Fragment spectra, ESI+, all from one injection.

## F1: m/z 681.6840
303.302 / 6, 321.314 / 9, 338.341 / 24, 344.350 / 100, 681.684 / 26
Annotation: Formula candidates: C43H89N2O3+ (score 0.41, explains 94%). tR 4.5 min.

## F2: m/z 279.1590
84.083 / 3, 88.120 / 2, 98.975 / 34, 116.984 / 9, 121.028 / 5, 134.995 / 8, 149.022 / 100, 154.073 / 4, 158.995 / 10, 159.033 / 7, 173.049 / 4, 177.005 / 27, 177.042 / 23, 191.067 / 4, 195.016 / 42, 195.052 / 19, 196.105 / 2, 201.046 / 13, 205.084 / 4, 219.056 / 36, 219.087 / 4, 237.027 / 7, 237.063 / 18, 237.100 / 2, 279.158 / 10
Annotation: C16H23O4+; most likely C16H22O4 as [M+H]+. No structure assigned. Some main peaks are unassigned, so the spectrum may be mixed. tR 4.1 min.

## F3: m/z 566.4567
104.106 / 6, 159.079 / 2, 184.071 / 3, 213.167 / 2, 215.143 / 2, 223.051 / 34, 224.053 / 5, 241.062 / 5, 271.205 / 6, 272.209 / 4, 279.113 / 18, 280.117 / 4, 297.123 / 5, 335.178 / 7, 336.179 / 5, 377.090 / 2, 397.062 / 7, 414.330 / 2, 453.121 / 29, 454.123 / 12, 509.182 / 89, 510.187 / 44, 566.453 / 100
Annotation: Ion formula probably C30H65NO6P+. tR 4.8 min.

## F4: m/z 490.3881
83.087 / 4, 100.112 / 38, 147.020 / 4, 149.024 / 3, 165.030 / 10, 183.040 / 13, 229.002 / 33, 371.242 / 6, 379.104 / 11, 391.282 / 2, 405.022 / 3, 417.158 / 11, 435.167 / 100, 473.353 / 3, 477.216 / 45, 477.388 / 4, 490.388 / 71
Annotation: Ion formula probably C30H52NO4+. A better scan would help confirm this. Some main peaks are unassigned, so the spectrum may be mixed. tR 4.0 min.

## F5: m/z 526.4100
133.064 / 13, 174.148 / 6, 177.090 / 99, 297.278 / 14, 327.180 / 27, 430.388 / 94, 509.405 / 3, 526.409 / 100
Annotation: Formula candidates: C30H56NO6+ (score 0.85, explains 86%). If C30H56NO6+: fragment formulas: 430.388 C25H52NO4+, 327.180 C17H27O6+, 297.278 C19H37O2+, 177.090 C11H13O2+, 174.148 C9H20NO2+, 133.064 C9H9O+. tR 4.3 min.

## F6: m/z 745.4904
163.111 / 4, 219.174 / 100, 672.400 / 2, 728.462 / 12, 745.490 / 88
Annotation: Tentatively CC(C)(C)c1cc(Cn2c(=O)n(Cc3cc(C(C)(C)C)c(O)c(C(C)(C)C)c3)c(=O)n(Cc3cc(C(C)(C)C)c(O)c(C(C)(C)C)c3)c2=O)ccc1O (C44H61N3O6, [M+NH4]+). Confidence 0.67. tR 4.2 min.
Structure candidates for C44H61N3O6 [M+NH4]+, most likely first: CC(C)(C)c1cc(Cn2c(=O)n(Cc3cc(C(C)(C)C)c(O)c(C(C)(C)C)c3)c(=O)n(Cc3cc(C(C)(C)C)c(O)c(C(C)(C)C)c3)c2=O)ccc1O: 0.67; not listed: 0.33
Peak assignments: 745.490 = C44H65N4O6+ (precursor); 728.462 = C44H62N3O6+; 219.174 = C15H23O+

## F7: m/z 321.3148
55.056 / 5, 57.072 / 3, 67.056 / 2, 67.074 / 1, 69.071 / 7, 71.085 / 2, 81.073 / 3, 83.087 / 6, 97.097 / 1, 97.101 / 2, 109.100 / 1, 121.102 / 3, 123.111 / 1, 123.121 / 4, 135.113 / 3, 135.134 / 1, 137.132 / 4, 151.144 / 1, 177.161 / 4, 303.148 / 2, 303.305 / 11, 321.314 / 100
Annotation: Ion formula probably C22H41O+. tR 4.5 min.

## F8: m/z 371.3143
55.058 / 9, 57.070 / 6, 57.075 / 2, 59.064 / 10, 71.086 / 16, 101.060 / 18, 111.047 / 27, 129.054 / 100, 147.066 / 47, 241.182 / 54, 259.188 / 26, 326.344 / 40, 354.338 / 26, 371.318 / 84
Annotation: Composition C22H43O4+; not identified further. A better scan would help confirm this. Confidence 0.95. tR 4.2 min.
Peak assignments: 371.318 = C22H43O4+ (precursor); 259.188 = C14H27O4+; 147.066 = C6H11O4+; 129.054 = C6H9O3+; 101.060 = C5H9O2+; 71.086 = C5H11+; 57.070 = C4H9+

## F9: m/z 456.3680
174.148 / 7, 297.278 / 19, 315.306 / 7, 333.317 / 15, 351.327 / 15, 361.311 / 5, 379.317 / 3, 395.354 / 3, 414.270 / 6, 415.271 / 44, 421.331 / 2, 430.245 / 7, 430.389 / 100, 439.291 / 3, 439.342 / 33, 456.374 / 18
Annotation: Ion formula probably C26H50NO5+. A better scan would help confirm this. Some main peaks are unassigned, so the spectrum may be mixed. tR 4.1 min.

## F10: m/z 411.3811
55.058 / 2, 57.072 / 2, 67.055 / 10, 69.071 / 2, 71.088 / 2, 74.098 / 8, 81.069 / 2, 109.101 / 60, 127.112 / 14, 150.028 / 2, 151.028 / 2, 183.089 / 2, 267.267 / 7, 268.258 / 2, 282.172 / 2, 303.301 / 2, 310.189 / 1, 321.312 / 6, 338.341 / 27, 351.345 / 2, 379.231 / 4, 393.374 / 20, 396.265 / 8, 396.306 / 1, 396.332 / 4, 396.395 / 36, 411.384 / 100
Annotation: Ion formula probably C26H51O3+. A better scan would help confirm this. Confidence 0.60. tR 4.6 min.
Peak assignments: 411.384 = C26H51O3+ (precursor); 393.374 = C26H49O2+; 267.267 = C18H35O+; 127.112 = C8H15O+; 109.101 = C8H13+; 67.055 = C5H7+

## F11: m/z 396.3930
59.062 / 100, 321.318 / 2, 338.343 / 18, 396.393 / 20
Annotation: Ion formula probably C24H50N3O+. Another ion of the same compound would help confirm this. Some main peaks are unassigned, so the spectrum may be mixed. tR 4.6 min.

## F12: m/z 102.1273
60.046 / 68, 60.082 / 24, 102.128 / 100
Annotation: Ion formula probably C6H16N+. tR 4.0 min.

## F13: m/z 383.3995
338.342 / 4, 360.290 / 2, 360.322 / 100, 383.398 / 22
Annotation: Composition C24H51N2O+; not identified further. A better scan would help confirm this. Some main peaks are unassigned, so the spectrum may be mixed. tR 4.5 min.

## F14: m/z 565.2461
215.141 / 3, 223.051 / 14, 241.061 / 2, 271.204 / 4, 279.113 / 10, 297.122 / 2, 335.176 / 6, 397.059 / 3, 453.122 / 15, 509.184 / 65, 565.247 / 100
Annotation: Ion formula probably C29H43O7P2+. Confidence 0.58. tR 4.8 min.
Peak assignments: 565.247 = C29H43O7P2+ (precursor); 509.184 = C25H35O7P2+; 453.122 = C21H27O7P2+; 397.059 = C17H19O7P2+; 271.204 = C19H27O+

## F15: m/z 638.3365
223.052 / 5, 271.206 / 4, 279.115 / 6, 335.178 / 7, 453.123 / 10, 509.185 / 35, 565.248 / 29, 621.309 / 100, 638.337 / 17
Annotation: Ion formula probably C33H54NO7P2+. Confidence 0.59. tR 4.9 min.
Structure candidates for C33H50O7P2 [M+NH4]+, most likely first: CC(C)(C)c1ccc(OP2OCC3(CO2)COP(=O)(Oc2ccc(C(C)(C)C)cc2C(C)(C)C)OC3)c(C(C)(C)C)c1: 0.39; not listed: 0.61
Peak assignments: 638.337 = C33H54NO7P2+ (precursor); 621.309 = C33H51O7P2+; 565.248 = C29H43O7P2+; 509.185 = C25H35O7P2+; 453.123 = C21H27O7P2+; 279.115 = C15H20O3P+; 271.206 = C19H27O+; 223.052 = C11H12O3P+

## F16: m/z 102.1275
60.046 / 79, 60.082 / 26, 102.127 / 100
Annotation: Ion formula probably C6H16N+. tR 4.5 min.

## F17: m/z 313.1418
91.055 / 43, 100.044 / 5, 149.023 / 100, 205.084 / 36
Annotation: Likely Benzyl butyl phthalate, CCCCOC(=O)c1ccccc1C(=O)OCc1ccccc1 or a close isomer (C19H20O4, [M+H]+). Likely class: Benzene and substituted derivatives. Confidence 0.81. tR 4.9 min.
Structure candidates for C19H20O4 [M+H]+, most likely first: Benzyl butyl phthalate, CCCCOC(=O)c1ccccc1C(=O)OCc1ccccc1: 0.45; not listed: 0.55
Peak assignments: 149.023 = C8H5O3+; 91.055 = C7H7+

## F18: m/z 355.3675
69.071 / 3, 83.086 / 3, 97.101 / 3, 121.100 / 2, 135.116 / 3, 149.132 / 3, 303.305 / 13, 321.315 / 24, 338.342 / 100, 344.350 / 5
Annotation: Ion formula probably C22H47N2O+. Confidence 0.81. tR 4.5 min.
Peak assignments: 338.342 = C22H44NO+

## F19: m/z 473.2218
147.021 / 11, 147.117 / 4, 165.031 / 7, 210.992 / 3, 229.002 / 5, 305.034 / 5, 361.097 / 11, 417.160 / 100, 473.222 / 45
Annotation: Formula candidates: C23H39O6P2+ (score 0.30, explains 97%). Neutral losses: C4H8 to 417.160. tR 4.7 min.

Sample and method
Sample origin: Mus musculus
Run details: time: 10 months; treatment: maternal Mediterranean diet plus BPA; material: plasma
Title: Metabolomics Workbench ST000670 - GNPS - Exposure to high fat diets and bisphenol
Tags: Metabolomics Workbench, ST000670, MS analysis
